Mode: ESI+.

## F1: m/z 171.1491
60.0563 3
72.0450 23 C3H6NO+ (loss of C6H13N)
83.0861 8 C6H11+ (loss of C3H8N2O)
84.1186 3
89.0715 50 C3H9N2O+ (loss of C6H10)
111.0920 4 C6H11N2+ (loss of C3H8O)
113.1076 10 C6H13N2+ (loss of C3H6O)
128.1185 3
154.1340 9
171.1492 100 C9H19N2O+ precursor
Call: Tentatively 3-Cyclohexyl-1,1-dimethylurea, CN(C)C(=O)NC1CCCCC1 (C9H18N2O, [M+H]+). (p = 0.67). tR 16.3 min.
Candidates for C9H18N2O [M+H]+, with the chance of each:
  3-Cyclohexyl-1,1-dimethylurea, CN(C)C(=O)NC1CCCCC1, p=67%
  something else, p=33%

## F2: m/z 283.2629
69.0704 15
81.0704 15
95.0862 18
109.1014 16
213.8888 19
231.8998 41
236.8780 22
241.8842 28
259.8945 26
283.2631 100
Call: Ion formula probably C18H35O2+. tR 16.3 min.

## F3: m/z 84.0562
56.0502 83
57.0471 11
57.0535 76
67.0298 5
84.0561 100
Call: Likely formula C3H5N3 ([M+H]+, ion C3H6N3+). tR 16.3 min.

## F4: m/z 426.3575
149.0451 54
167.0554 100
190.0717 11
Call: Reads as siloxane background ion. (p = 0.95). tR 16.3 min.

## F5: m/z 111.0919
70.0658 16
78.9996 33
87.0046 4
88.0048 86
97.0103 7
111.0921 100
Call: Composition C6H11N2+; not identified further. This scan alone may not settle the call. Some main peaks are unassigned, so the spectrum may be mixed. tR 16.3 min.

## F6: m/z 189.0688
69.0454 25 C3H5N2+
71.0262 2
78.9855 3 CH3O2S+
96.9956 13
109.1258 2
121.9732 6
147.0220 5 C4H7N2O2S+ (loss of C3H6)
147.9312 3
160.8973 2
189.0690 100 C7H13N2O2S+ precursor
Call: Likely formula C7H12N2O2S ([M+H]+, ion C7H13N2O2S+). This scan alone may not settle the call. (p = 0.80). tR 16.3 min.

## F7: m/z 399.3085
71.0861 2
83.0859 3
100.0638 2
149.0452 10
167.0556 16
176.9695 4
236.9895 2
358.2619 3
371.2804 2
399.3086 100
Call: Composition C21H44NaO5+; not identified further. This ion alone may not settle the call. tR 16.3 min.

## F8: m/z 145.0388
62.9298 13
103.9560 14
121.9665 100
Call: Reads as inorganic or metal-containing ion. (p = 0.80). tR 16.4 min.

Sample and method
MS platform: Q Exactive
Run type: blank
Method: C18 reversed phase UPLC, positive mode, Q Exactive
Project: Massive Cotton pos gutcontent faeces
